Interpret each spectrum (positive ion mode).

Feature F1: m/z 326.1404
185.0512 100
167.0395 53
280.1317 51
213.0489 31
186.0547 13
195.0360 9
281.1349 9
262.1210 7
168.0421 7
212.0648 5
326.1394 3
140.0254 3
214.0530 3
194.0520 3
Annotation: Ion formula probably C19H20NO4+. Much of the strong signal is not assigned to this ion. Elutes at 279 s.

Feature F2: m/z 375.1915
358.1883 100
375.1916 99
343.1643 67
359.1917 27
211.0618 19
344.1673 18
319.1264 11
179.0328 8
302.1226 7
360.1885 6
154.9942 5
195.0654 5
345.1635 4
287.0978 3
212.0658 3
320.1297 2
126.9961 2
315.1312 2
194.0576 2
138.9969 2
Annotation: Ion formula probably C20H27N2O5+. This ion alone may not settle the call. Elutes at 277 s.
Assigned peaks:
- 195.0654 C10H11O4+
- 211.0618 C13H9NO2+•
- 343.1643 C19H23N2O4+ loss of CH4O
- 358.1883 C20H26N2O4+•
- 375.1916 precursor

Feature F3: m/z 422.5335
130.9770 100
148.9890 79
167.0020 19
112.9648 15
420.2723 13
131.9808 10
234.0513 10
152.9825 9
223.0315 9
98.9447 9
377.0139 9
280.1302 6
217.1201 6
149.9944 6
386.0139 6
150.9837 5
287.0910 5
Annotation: Likely inorganic or metal-containing ion. Elutes at 288 s.

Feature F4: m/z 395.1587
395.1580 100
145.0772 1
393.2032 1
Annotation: Ion formula probably C20H24N2NaO5+. This scan alone may not settle the call. Elutes at 341 s.

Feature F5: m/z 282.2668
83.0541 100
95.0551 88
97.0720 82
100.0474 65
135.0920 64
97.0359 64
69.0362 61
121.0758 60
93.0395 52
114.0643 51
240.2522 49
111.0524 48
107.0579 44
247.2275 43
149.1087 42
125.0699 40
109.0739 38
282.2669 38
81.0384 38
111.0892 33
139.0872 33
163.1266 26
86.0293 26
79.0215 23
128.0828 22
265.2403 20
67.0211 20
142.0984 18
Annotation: Precursor loses NH3 to 265.2403. Formula: undetermined. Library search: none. Elutes at 360 s.

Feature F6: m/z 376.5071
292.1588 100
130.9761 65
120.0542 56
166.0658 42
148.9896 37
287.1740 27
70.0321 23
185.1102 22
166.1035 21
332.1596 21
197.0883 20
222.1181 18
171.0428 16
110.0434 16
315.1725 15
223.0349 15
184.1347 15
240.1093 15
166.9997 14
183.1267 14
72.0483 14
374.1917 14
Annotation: Likely inorganic or metal-containing ion. This scan alone may not settle the call. Elutes at 259 s.

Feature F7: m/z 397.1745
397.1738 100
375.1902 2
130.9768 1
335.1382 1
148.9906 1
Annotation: Ion formula probably C20H26N2NaO5+. This scan alone may not settle the call. Elutes at 277 s.

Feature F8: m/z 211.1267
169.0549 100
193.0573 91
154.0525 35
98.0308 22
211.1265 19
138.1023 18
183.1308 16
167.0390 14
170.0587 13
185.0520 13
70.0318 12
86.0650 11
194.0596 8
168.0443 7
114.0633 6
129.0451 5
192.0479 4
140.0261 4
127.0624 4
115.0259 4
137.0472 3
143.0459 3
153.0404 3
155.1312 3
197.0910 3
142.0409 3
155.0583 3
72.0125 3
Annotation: Precursor loses CO to 183.1308. Formula: undetermined. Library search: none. Elutes at 241 s.

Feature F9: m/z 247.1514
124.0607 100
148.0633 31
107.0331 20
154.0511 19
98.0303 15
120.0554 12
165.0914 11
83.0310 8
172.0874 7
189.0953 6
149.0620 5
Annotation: Formula: undetermined. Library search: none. Elutes at 368 s.

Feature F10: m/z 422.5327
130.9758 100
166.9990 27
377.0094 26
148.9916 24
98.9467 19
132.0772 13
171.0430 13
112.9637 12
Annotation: Likely inorganic or metal-containing ion. Elutes at 324 s.

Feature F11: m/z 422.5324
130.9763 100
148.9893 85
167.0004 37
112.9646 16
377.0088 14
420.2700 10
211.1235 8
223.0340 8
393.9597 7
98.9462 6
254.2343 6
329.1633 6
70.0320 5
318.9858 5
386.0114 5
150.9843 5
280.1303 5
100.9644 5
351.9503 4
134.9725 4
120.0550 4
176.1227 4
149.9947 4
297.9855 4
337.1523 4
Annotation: Likely inorganic or metal-containing ion. Elutes at 260 s.

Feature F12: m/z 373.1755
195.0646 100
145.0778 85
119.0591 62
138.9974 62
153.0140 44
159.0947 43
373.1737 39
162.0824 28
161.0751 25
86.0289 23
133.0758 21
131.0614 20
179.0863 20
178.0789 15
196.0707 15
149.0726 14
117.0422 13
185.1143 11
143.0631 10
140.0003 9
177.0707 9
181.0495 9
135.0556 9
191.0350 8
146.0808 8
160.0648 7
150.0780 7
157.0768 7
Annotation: Ion formula probably C20H25N2O5+. This ion alone may not settle the call. Much of the strong signal is not assigned to this ion. Elutes at 341 s.

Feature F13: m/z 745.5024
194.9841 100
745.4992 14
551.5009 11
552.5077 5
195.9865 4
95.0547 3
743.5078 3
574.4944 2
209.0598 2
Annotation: Ion formula probably C38H75NaO10P+. Elutes at 397 s.
Assigned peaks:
- 551.5009 C33H68NaO4+
- 745.4992 precursor

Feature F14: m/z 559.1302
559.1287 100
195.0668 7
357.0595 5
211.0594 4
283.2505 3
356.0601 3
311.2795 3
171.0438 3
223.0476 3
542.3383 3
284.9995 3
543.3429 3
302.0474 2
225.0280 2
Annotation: Ion formula probably C26H25ClN6NaO3S+. This scan alone may not settle the call. Elutes at 374 s.
Possible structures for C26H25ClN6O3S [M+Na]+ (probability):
- 8% N#CCCN(C1CCCC1)S(=O)(=O)c1ccc(Nc2ncc3c(n2)-c2ccc(Cl)cc2NC(=O)C3)cc1
- 3% [C-]#[N+]CCN(C1CCCC1)S(=O)(=O)c1ccc(Nc2ncc3c(n2)-c2ccc(Cl)cc2NC(=O)C3)cc1
- 89% not listed

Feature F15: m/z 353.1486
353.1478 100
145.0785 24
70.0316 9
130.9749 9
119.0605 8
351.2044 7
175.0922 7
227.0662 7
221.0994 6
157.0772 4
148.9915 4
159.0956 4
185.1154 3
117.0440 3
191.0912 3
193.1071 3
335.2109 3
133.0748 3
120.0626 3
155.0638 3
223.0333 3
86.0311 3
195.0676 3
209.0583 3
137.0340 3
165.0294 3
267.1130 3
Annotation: Ion formula probably C18H22N2NaO4+. This scan alone may not settle the call. Elutes at 255 s.

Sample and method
Species: Roseomonas sp.
MS platform: impact HD
Study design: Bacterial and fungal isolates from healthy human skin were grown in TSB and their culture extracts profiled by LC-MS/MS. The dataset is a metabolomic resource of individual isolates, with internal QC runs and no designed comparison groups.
Material: culture extract of skin isolate
Setting: human skin isolate
Extract: SPE HLB, 100% MeOH elution
Medium: TSB
Title: Human Skin Microbiome Isolates
Keywords: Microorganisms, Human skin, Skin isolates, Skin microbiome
